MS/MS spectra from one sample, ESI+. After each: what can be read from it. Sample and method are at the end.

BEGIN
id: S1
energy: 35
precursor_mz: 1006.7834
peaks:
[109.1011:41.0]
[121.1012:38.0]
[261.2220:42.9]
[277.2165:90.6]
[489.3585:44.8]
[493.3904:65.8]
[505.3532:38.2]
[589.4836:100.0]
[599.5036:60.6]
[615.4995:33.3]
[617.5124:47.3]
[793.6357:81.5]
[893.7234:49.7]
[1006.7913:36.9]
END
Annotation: By mass alone: 109.1011 C8H13+. No confident formula. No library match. Elutes at 7.7 min.

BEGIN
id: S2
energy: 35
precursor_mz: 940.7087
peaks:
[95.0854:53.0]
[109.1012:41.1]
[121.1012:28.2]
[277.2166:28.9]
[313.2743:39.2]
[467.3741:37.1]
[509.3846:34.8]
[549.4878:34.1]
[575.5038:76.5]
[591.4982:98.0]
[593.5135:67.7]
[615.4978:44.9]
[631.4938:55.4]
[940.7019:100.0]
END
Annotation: By mass alone: 109.1012 C8H13+, 95.0854 C7H11+. No confident formula. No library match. The spectrum may be mixed. Elutes at 7.7 min.

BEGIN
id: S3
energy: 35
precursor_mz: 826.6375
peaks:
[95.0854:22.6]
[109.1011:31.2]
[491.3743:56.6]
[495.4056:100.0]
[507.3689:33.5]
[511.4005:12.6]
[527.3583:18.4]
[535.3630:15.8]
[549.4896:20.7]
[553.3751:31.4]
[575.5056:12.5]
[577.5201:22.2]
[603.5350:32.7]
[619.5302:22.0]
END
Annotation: Best ion formula, uncertain: C47H88NO10+. The spectrum may be mixed. Elutes at 7.7 min.
Fragment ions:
95.0854 C7H11+
109.1011 C8H13+
491.3743 C30H51O5+
495.4056 C30H55O5+
507.3689 C30H51O6+
511.4005 C30H55O6+
527.3583 C29H51O8+
549.4896 C35H65O4+
553.3751 C31H53O8+
575.5056 C37H67O4+
577.5201 C37H69O4+
603.5350 C39H71O4+
619.5302 C39H71O5+

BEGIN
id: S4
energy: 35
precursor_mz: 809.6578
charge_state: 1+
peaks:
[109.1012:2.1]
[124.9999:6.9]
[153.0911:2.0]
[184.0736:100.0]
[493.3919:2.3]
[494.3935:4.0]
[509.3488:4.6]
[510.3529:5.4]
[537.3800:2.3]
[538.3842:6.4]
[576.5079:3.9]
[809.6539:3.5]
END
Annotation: Probably SM 42:4;O2, C47H89N2O6P, as [M+H]+. Elutes at 7.7 min.
Fragment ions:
124.9999 C2H6O4P+
184.0736 C5H15NO4P+
509.3488 C28H50N2O4P+
809.6539 precursor

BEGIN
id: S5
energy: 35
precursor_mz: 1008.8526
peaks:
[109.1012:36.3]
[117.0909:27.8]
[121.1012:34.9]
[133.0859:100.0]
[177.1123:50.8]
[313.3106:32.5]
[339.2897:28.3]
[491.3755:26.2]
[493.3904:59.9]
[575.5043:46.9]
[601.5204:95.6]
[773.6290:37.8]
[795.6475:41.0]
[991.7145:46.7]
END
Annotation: By mass alone: 117.0909 C6H13O2+, 109.1012 C8H13+. No confident formula. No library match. Elutes at 7.7 min.

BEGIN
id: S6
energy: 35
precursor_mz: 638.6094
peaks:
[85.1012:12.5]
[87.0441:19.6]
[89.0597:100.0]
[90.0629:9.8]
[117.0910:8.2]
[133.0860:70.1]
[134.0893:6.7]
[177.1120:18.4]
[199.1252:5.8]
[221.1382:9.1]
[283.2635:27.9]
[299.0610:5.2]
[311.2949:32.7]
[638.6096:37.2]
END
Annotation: Ion formula C40H80NO4+; adduct and structure open. A better scan would help confirm this. The spectrum may be mixed. Elutes at 7.7 min.
Ranked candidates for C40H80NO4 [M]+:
CCCCCCCCCCCCCCCCCC(=O)OCC[N+](C)(C)CCOC(=O)CCCCCCCCCCCCCCC: 30%
something else: 70%
Fragment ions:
85.1012 C6H13+
87.0441 C4H7O2+
117.0910 C6H13O2+
283.2635 C18H35O2+
311.2949 C20H39O2+
638.6096 precursor

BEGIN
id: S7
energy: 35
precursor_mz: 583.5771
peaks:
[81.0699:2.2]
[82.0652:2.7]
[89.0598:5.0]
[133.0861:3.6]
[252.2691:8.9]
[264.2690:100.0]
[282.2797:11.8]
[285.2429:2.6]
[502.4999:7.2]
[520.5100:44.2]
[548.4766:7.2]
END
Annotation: A weak lead: Cer 36:1;O2, C36H71NO3, [M+NH4]+. The spectrum may be mixed. Elutes at 7.7 min.
Fragment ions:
252.2691 C17H34N+
264.2690 C18H34N+
282.2797 C18H36NO+
502.4999 C34H64NO+
520.5100 C34H66NO2+

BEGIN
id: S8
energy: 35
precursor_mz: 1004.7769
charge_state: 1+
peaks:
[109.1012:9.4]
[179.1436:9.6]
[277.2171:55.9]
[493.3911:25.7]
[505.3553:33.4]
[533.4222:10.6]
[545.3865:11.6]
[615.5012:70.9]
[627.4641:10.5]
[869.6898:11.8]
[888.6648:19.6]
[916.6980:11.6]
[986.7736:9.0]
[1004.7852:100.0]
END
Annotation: By mass alone: 109.1012 C8H13+. No confident formula. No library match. Elutes at 7.7 min.

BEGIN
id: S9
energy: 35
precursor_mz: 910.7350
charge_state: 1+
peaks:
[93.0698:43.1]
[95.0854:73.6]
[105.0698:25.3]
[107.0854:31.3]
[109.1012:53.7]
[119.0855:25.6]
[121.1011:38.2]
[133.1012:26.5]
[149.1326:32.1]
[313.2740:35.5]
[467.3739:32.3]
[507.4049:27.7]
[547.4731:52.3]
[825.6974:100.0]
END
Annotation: By mass alone: 149.1326 C11H17+, 119.0855 C9H11+, 109.1012 C8H13+, 107.0854 C8H11+, 105.0698 C8H9+, 95.0854 C7H11+, 93.0698 C7H9+. No confident formula. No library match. Elutes at 7.7 min.

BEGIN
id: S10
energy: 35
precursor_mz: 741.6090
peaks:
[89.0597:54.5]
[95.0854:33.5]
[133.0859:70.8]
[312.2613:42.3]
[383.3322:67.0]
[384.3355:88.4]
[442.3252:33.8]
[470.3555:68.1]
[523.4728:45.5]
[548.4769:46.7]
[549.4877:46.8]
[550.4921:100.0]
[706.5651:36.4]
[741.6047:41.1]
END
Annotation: By mass alone: 95.0854 C7H11+, 89.0597 C4H9O2+. No confident formula. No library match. Elutes at 7.7 min.

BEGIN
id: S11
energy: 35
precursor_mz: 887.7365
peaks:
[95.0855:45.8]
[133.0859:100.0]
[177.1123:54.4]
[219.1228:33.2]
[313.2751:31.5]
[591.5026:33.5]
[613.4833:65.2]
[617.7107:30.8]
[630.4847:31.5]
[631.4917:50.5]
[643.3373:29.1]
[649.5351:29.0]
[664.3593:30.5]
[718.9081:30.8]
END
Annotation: By mass alone: 95.0855 C7H11+. No confident formula. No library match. The spectrum may be mixed. Elutes at 7.7 min.

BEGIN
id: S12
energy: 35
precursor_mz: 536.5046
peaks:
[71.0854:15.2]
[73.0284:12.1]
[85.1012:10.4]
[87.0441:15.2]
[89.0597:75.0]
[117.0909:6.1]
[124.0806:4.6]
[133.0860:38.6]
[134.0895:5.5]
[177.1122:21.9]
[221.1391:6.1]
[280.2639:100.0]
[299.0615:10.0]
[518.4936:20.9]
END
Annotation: Best ion formula, uncertain: C34H66NO3+. This spectrum alone may not be enough to confirm it. Elutes at 7.7 min.
Fragment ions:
71.0854 C5H11+
73.0284 C3H5O2+
85.1012 C6H13+
87.0441 C4H7O2+
117.0909 C6H13O2+
280.2639 C18H34NO+
518.4936 C34H64NO2+

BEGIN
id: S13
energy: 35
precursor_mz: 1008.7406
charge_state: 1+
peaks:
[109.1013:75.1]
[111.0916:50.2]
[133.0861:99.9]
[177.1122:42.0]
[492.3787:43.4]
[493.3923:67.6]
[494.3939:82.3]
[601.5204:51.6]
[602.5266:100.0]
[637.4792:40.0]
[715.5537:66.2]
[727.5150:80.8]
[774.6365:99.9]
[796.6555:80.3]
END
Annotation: By mass alone: 111.0916 C6H11N2+, 109.1013 C8H13+. No confident formula. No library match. Elutes at 7.7 min.

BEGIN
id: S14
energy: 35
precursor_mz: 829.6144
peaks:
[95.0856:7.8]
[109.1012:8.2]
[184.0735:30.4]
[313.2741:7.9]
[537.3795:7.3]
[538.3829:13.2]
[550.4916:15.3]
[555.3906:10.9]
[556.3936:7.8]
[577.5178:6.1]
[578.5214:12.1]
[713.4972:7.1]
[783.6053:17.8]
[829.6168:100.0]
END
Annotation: Neutral losses: CH2O2 to 783.6053. By mass alone: 109.1012 C8H13+, 95.0856 C7H11+. No confident formula. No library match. Elutes at 7.8 min.

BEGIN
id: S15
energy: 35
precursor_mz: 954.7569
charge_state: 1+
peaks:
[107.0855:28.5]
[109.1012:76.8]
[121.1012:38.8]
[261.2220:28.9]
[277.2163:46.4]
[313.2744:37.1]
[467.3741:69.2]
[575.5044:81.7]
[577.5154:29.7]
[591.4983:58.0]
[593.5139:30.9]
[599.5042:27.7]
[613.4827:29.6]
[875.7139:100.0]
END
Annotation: Best ion formula, uncertain: C62H100NO6+. A better scan would help confirm this. Elutes at 7.8 min.
Fragment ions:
107.0855 C8H11+
109.1012 C8H13+
261.2220 C18H29O+
277.2163 C18H29O2+
313.2744 C19H37O3+
467.3741 C28H51O5+
575.5044 C37H67O4+
591.4983 C37H67O5+
593.5139 C37H69O5+
599.5042 C39H67O4+
613.4827 C39H65O5+
875.7139 C57H95O6+

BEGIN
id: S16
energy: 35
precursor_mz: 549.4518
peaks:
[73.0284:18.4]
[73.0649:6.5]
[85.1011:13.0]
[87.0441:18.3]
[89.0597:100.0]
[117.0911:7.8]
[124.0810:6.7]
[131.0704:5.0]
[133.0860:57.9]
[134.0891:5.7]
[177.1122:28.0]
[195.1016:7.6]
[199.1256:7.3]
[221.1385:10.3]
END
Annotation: Best ion formula, uncertain: C34H61O5+. This ion alone may not settle the call. The spectrum may be mixed. Elutes at 7.8 min.
Fragment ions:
73.0284 C3H5O2+
73.0649 C4H9O+
85.1011 C6H13+
87.0441 C4H7O2+
117.0911 C6H13O2+
131.0704 C6H11O3+
195.1016 C11H15O3+

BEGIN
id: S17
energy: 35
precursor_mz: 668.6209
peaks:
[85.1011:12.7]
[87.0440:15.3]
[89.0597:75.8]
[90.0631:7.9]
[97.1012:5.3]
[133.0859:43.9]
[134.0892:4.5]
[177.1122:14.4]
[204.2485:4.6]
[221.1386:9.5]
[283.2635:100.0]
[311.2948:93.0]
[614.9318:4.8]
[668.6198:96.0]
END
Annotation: Best ion formula, uncertain: C41H82NO5+. The spectrum may be mixed. Elutes at 7.8 min.
Fragment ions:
85.1011 C6H13+
87.0440 C4H7O2+
97.1012 C7H13+
283.2635 C18H35O2+
311.2948 C20H39O2+
668.6198 precursor

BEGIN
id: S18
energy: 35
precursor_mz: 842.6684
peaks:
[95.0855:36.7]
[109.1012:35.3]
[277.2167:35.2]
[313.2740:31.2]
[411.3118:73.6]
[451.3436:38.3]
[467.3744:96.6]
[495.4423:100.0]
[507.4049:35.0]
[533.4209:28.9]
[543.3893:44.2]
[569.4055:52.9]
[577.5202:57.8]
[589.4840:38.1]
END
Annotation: Best ion formula, uncertain: C48H93NO8P+. A better scan would help confirm this. Elutes at 7.8 min.
Fragment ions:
95.0855 C7H11+
109.1012 C8H13+
277.2167 C18H29O2+
313.2740 C19H37O3+
411.3118 C24H43O5+
467.3744 C28H51O5+
495.4423 C31H59O4+
507.4049 C31H55O5+
533.4209 C33H57O5+
577.5202 C37H69O4+
589.4840 C37H65O5+

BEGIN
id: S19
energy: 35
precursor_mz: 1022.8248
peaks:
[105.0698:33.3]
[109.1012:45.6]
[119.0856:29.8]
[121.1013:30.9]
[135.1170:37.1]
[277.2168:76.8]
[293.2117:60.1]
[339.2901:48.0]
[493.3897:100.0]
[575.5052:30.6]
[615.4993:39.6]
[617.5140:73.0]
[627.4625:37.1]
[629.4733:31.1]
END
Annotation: By mass alone: 119.0856 C9H11+, 109.1012 C8H13+, 105.0698 C8H9+. No confident formula. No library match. Elutes at 7.8 min.

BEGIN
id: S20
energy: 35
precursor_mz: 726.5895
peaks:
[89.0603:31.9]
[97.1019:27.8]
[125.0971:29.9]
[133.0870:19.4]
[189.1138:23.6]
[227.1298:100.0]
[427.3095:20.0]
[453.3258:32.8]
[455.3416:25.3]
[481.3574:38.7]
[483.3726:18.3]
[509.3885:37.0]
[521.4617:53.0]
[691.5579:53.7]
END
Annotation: Best ion formula, uncertain: C42H80NO8+. The spectrum may be mixed. Elutes at 7.8 min.

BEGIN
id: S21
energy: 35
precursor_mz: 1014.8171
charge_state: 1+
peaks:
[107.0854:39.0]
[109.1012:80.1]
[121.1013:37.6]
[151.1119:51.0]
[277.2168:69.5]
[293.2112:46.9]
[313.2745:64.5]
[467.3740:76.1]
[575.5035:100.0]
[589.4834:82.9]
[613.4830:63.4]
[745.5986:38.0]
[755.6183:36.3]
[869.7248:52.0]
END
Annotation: By mass alone: 151.1119 C10H15O+, 109.1012 C8H13+, 107.0854 C8H11+. No confident formula. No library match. Elutes at 7.8 min.

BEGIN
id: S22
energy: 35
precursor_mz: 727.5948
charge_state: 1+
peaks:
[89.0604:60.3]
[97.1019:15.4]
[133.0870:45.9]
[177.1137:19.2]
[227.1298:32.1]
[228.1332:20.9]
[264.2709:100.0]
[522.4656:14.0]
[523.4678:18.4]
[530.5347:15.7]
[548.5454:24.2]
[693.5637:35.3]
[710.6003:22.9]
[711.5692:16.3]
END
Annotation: Best ion formula, uncertain: C43H80N2NaO5+. This ion alone may not settle the call. Elutes at 7.8 min.
Fragment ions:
97.1019 C7H13+
227.1298 C15H17NO+•
522.4656 C34H61NNaO+
523.4678 C31H64NaO4+

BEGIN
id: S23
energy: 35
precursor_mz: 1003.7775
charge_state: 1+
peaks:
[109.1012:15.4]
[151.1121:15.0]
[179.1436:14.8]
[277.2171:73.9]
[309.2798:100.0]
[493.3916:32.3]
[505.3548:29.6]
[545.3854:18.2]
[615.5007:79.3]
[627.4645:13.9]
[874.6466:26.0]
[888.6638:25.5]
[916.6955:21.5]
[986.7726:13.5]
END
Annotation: By mass alone: 151.1121 C10H15O+, 109.1012 C8H13+. No confident formula. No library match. Elutes at 7.8 min.

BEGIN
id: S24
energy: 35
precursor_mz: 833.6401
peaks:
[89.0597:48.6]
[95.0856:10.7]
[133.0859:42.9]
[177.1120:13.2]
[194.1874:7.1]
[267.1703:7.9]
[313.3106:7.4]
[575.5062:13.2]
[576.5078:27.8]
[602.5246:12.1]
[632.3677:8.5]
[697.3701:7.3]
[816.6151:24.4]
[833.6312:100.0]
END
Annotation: [M+NH4]+ of C42H86O14; a weak lead is CCCCCCCCCCCCCCCCOCCOCCOCCOCCOCCOCCOCCOCCOCCOCCOCCOCCOCCO or something close to it. The selected precursor is its M+1 isotope peak. Elutes at 7.8 min.

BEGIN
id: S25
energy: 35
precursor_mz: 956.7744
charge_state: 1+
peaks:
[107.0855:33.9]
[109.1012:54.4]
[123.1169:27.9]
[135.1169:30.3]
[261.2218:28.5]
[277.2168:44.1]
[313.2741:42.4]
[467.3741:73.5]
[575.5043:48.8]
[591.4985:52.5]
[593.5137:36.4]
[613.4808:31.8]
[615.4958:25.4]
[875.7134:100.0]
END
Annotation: By mass alone: 123.1169 C9H15+, 109.1012 C8H13+, 107.0855 C8H11+. No confident formula. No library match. Elutes at 7.8 min.

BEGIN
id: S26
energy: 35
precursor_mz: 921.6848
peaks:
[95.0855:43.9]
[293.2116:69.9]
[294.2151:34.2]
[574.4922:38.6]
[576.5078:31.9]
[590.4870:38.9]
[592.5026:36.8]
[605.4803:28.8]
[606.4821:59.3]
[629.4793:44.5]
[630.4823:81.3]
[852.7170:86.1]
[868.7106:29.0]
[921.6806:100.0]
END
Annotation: By mass alone: 95.0855 C7H11+. No confident formula. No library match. The spectrum may be mixed. Elutes at 7.8 min.

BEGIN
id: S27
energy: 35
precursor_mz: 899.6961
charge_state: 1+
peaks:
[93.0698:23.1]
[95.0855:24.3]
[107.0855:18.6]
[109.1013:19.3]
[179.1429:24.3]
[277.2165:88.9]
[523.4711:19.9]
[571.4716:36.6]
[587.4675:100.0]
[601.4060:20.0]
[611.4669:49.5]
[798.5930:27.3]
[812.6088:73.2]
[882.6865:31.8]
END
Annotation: By mass alone: 109.1013 C8H13+, 107.0855 C8H11+, 95.0855 C7H11+, 93.0698 C7H9+. No confident formula. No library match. Elutes at 7.8 min.

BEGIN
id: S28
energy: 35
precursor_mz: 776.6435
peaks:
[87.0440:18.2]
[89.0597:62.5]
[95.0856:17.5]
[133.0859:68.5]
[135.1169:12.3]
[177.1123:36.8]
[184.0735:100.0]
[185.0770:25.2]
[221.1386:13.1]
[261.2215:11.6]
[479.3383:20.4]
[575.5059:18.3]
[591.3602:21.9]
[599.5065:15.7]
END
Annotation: By mass alone: 95.0856 C7H11+, 89.0597 C4H9O2+, 87.0440 C4H7O2+. No confident formula. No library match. Elutes at 7.8 min.

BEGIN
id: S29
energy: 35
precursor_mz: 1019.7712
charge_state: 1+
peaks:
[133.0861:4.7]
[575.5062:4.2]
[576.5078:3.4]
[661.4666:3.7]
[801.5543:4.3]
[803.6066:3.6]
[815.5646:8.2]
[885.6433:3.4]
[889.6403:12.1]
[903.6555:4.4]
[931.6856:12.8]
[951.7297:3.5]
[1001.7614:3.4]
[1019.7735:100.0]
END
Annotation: Neutral losses: H2O to 1001.7614. No confident formula. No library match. Elutes at 7.8 min.

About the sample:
Organism: Homo sapiens
MS platform: Obitrap ID-X Tribrid
Study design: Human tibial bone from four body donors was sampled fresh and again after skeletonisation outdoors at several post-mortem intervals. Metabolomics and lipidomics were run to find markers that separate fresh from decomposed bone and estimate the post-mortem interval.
Clinical group: deceased body donor
Time: 2-10 days (fresh, pre-placement)
Decomposition stage: Fresh
Method: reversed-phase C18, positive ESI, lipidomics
Material: tibial bone
Dataset: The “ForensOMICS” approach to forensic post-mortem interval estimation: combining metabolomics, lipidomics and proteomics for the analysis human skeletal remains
